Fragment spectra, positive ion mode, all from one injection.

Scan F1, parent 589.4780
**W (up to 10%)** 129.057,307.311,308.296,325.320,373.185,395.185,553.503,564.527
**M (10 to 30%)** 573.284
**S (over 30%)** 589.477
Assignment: Composition C35H66NaO5+; not identified further. This ion alone may not settle the call. Eluted at 11.4 min.

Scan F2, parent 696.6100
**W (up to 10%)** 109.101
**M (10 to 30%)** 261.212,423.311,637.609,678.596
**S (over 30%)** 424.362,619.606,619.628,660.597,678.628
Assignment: Precursor loses H2O to 678.596. Small ions: 109.101 C8H13+. Eluted at 11.3 min.

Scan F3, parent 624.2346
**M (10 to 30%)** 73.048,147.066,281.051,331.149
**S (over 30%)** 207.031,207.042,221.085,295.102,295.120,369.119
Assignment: Likely siloxane background ion. (p = 0.95). Eluted at 11.4 min.

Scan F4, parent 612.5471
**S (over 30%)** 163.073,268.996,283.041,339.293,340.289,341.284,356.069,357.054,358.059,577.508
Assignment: Best ion formula, uncertain: C37H72NO5+. The selected precursor is its M+2 isotope peak. Eluted at 11.4 min.

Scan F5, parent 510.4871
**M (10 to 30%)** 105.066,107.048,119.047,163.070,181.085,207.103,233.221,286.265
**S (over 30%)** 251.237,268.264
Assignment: C32H64NO3+; most likely C32H63NO3 as [M+H]+. No structure assigned. (p = 0.75). Eluted at 11.3 min.
Fragment ions: 268.264 C17H34NO+ | 251.237 C17H31O+ | 107.048 C7H7O+

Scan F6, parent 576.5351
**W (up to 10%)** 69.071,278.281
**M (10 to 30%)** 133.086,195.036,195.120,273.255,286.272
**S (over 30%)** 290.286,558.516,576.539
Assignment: A weak lead: Cer 37:3;O2, C37H69NO3, [M+H]+. (p = 0.59). Eluted at 11.3 min.
Fragment ions: 576.539 C37H70NO3+ precursor | 290.286 C20H36N+ | 286.272 C17H36NO2+ | 69.071 C5H9+

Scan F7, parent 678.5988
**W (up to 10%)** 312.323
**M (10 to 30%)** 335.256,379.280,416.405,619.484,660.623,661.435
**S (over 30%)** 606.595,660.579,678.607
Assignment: Best ion formula, uncertain: C42H80NO5+. This scan alone may not settle the call. Eluted at 11.7 min.

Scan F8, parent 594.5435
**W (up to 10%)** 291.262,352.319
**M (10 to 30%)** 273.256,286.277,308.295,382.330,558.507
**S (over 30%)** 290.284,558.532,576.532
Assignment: Likely the lipid Cer 37:2;O3 (C37H71NO4, [M+H]+). (p = 0.87). Eluted at 11.3 min.
Fragment ions: 576.532 C37H70NO3+ (H2O lost) | 382.330 C23H44NO3+ | 352.319 C22H42NO2+ | 308.295 C20H38NO+ | 290.284 C20H36N+ | 286.277 C17H36NO2+ | 273.256 C20H33+

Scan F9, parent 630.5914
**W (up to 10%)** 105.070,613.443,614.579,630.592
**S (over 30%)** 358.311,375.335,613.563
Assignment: Best ion formula, uncertain: C40H76N3O2+. (p = 0.81). Eluted at 11.2 min.
Fragment ions: 630.592 C40H76N3O2+ precursor | 613.563 C40H73N2O2+ (NH3 lost) | 375.335 C24H43N2O+ | 358.311 C24H40NO+ | 105.070 C8H9+

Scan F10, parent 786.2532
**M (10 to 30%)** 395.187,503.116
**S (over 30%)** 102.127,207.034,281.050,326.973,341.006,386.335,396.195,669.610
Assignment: Small ions: 102.127 C6H16N+. Eluted at 11.6 min.

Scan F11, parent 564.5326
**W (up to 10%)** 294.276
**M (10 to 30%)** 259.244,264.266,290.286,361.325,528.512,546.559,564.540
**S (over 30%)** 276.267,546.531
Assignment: A weak lead: Cer 36:2;O2, C36H69NO3, [M+H]+. (p = 0.59). Eluted at 11.3 min.
Fragment ions: 564.540 C36H70NO3+ precursor | 528.512 C36H66NO+ (2 H2O lost) | 290.286 C20H36N+ | 276.267 C19H34N+ | 264.266 C18H34N+ | 259.244 C19H31+

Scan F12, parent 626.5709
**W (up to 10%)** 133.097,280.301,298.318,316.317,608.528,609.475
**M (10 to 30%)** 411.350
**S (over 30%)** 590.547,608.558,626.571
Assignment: Likely the lipid Cer 38:1;O4 (C38H75NO5, [M+H]+). (p = 0.79). Eluted at 11.5 min.
Fragment ions: 626.571 C38H76NO5+ precursor | 608.558 C38H74NO4+ (H2O lost) | 590.547 C38H72NO3+ (2 H2O lost) | 411.350 C25H47O4+ | 280.301 C19H38N+

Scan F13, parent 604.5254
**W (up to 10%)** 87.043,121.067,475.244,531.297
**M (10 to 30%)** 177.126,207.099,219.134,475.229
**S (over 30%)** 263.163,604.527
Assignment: Best ion formula, uncertain: C38H70NO4+. (p = 0.58). Eluted at 11.3 min.
Fragment ions: 604.527 C38H70NO4+ precursor | 263.163 C16H23O3+ | 177.126 C12H17O+ | 87.043 C4H7O2+

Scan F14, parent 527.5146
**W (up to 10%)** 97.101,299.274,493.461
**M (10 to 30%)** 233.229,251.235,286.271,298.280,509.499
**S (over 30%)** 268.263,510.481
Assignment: Best ion formula, uncertain: C32H67N2O3+. This scan alone may not settle the call. (p = 0.81). Eluted at 11.3 min.
Fragment ions: 268.263 C17H34NO+ | 251.235 C17H31O+ | 97.101 C7H13+

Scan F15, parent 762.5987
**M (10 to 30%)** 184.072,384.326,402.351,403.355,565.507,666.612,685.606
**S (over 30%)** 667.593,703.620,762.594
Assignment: C42H85NO8P+; most likely C42H84NO8P as [M+H]+. No structure assigned. Eluted at 11.5 min.

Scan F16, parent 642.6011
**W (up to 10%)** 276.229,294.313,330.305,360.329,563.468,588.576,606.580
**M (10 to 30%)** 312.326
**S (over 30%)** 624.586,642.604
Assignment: Composition C39H80NO5+; not identified further. This scan alone may not settle the call. Eluted at 11.7 min.

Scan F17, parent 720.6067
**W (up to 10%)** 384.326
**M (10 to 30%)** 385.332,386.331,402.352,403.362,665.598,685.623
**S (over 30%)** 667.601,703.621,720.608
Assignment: Best ion formula, uncertain: C42H83NNaO6+. This ion alone may not settle the call. Some main peaks are unassigned, so the spectrum may be mixed. Eluted at 11.6 min.

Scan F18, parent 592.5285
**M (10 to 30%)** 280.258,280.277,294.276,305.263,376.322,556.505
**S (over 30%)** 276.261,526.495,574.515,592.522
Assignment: Likely the lipid Cer 37:3;O3 (C37H69NO4, [M+H]+). This scan alone may not settle the call. (p = 0.71). Eluted at 11.2 min.
Fragment ions: 574.515 C37H68NO3+ (H2O lost) | 556.505 C37H66NO2+ (2 H2O lost) | 376.322 C24H42NO2+

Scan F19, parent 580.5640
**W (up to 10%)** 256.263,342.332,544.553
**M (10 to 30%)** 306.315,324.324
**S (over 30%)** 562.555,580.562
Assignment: A weak lead: Cer 37:1;O2, C37H73NO3, [M+H]+. (p = 0.54). Eluted at 11.6 min.
Fragment ions: 580.562 C37H74NO3+ precursor | 562.555 C37H72NO2+ (H2O lost) | 324.324 C21H42NO+ | 306.315 C21H40N+ | 256.263 C16H34NO+

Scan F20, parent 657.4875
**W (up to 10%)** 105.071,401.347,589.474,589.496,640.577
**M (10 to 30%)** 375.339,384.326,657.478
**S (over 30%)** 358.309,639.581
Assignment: Composition C39H70KO5+; not identified further. This ion alone may not settle the call. Eluted at 11.5 min.

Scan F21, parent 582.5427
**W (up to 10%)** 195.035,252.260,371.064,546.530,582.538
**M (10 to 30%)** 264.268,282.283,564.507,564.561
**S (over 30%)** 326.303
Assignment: Likely the lipid Cer 36:1;O3 (C36H71NO4, [M+H]+). This scan alone may not settle the call. (p = 0.75). Eluted at 11.7 min.
Fragment ions: 326.303 C20H40NO2+ | 264.268 C18H34N+

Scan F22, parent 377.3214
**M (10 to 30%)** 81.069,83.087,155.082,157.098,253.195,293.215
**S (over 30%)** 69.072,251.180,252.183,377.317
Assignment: Composition C28H41+; not identified further. Eluted at 11.5 min.

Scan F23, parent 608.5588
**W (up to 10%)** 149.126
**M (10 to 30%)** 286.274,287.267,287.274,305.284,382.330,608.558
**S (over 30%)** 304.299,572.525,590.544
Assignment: Likely the lipid Cer 38:2;O3 (C38H73NO4, [M+H]+). (p = 0.82). Eluted at 11.6 min.
Fragment ions: 608.558 C38H74NO4+ precursor | 382.330 C23H44NO3+ | 305.284 C21H37O+ | 304.299 C21H38N+ | 286.274 C17H36NO2+

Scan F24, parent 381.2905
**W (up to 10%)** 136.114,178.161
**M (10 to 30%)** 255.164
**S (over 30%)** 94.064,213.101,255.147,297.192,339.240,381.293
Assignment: [M+H]+ of C25H36N2O; a weak lead is 1,3-bis[2,6-di(propan-2-yl)phenyl]urea, CC(C)c1cccc(C(C)C)c1NC(=O)Nc1c(C(C)C)cccc1C(C)C or something close to it. Class: Benzene and substituted derivatives. (p = 0.52). Eluted at 11.8 min.
Chance of each structure for C25H36N2O [M+H]+: 0.37 1,3-bis[2,6-di(propan-2-yl)phenyl]urea, CC(C)c1cccc(C(C)C)c1NC(=O)Nc1c(C(C)C)cccc1C(C)C | 0.63 other
Fragment ions: 381.293 C25H37N2O+ precursor | 339.240 C22H31N2O+ (C3H6 lost) | 213.101 C13H13N2O+ | 178.161 C12H20N+ | 94.064 C6H8N+

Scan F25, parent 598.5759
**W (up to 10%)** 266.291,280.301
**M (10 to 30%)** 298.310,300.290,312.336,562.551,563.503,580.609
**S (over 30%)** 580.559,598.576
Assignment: Composition C37H76NO4+; not identified further. Eluted at 11.5 min.

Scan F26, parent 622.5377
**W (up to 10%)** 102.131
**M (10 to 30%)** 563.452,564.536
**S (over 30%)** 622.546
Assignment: Composition C36H73NNaO5+; not identified further. This ion alone may not settle the call. Eluted at 11.4 min.

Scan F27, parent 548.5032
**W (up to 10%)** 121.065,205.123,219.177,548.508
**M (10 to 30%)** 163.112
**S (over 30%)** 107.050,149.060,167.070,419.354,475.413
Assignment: [M+NH4]+ of C35H62O3; probably Irganox 1076, CCCCCCCCCCCCCCCCCCOC(=O)CCc1cc(C(C)(C)C)c(O)c(C(C)(C)C)c1 or a near isomer. (p = 0.73). Eluted at 11.5 min.
Chance of each structure for C35H62O3 [M+NH4]+: 0.73 Irganox 1076, CCCCCCCCCCCCCCCCCCOC(=O)CCc1cc(C(C)(C)C)c(O)c(C(C)(C)C)c1 | 0.05 octadecyl 3-(2,3-ditert-butyl-4-hydroxyphenyl)propanoate, CCCCCCCCCCCCCCCCCCOC(=O)CCc1ccc(O)c(C(C)(C)C)c1C(C)(C)C | 0.22 other
Fragment ions: 548.508 C35H66NO3+ precursor | 475.413 C31H55O3+ (C4H11N lost) | 419.354 C27H47O3+ | 219.177 C15H23O+ | 205.123 C13H17O2+ | 167.070 C9H11O3+ | 163.112 C11H15O+ | 149.060 C9H9O2+ | 121.065 C8H9O+ | 107.050 C7H7O+

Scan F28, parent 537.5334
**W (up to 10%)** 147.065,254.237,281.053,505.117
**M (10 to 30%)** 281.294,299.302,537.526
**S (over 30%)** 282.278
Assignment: [M+H]+ of C34H68N2O2; a weak lead is N-[2-(hexadecanoylamino)ethyl]hexadecanamide, CCCCCCCCCCCCCCCC(=O)NCCNC(=O)CCCCCCCCCCCCCCC or something close to it. Class: Fatty Acyls. This scan alone may not settle the call. (p = 0.53). Eluted at 11.5 min.
Chance of each structure for C34H68N2O2 [M+H]+: 0.53 N-[2-(hexadecanoylamino)ethyl]hexadecanamide, CCCCCCCCCCCCCCCC(=O)NCCNC(=O)CCCCCCCCCCCCCCC | 0.47 other
Fragment ions: 282.278 C18H36NO+ | 281.294 C18H37N2+

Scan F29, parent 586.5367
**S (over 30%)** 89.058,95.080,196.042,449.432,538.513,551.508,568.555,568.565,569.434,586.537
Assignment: Best ion formula, uncertain: C35H72NO5+. This scan alone may not settle the call. Eluted at 11.4 min.

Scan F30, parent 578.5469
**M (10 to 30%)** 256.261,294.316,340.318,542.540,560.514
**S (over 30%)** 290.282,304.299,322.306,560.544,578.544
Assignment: Composition C37H72NO3+; not identified further. Eluted at 11.7 min.

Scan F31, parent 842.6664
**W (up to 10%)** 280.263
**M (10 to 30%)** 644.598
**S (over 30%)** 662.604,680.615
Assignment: A weak lead: HexCer 42:2;O4, C48H91NO10, [M+H]+. (p = 0.54). Eluted at 11.7 min.
Fragment ions: 680.615 C42H82NO5+ | 662.604 C42H80NO4+ | 644.598 C42H78NO3+ | 280.263 C18H34NO+

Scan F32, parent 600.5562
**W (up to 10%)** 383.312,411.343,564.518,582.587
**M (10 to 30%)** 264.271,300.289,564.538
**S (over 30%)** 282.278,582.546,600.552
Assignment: C36H74NO5+; most likely C36H73NO5 as [M+H]+. No structure assigned. Class: Sphingolipids. (p = 0.98). Eluted at 11.4 min.
Fragment ions: 600.552 C36H74NO5+ precursor | 582.546 C36H72NO4+ (H2O lost) | 564.538 C36H70NO3+ (2 H2O lost) | 300.289 C18H38NO2+ | 282.278 C18H36NO+ | 264.271 C18H34N+

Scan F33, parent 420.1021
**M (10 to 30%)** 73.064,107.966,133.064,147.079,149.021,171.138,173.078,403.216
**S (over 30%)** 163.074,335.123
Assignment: Best ion formula, uncertain: C19H16F6NO3+. Eluted at 11.7 min.

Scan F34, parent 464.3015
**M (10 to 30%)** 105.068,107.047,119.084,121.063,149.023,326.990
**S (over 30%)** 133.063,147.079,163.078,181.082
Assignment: Best ion formula, uncertain: C26H42NO6+. This scan alone may not settle the call. Some main peaks are unassigned, so the spectrum may be mixed. Eluted at 11.8 min.

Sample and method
Mass spectrometer: TripleTOF 5600
Study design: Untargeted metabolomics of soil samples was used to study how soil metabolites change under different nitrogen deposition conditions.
Run type: pooled QC
Method: positive mode, TripleTOF 5600
Study: Nitrogen deposition soil samples
Keywords: untargeted soil metabolomics
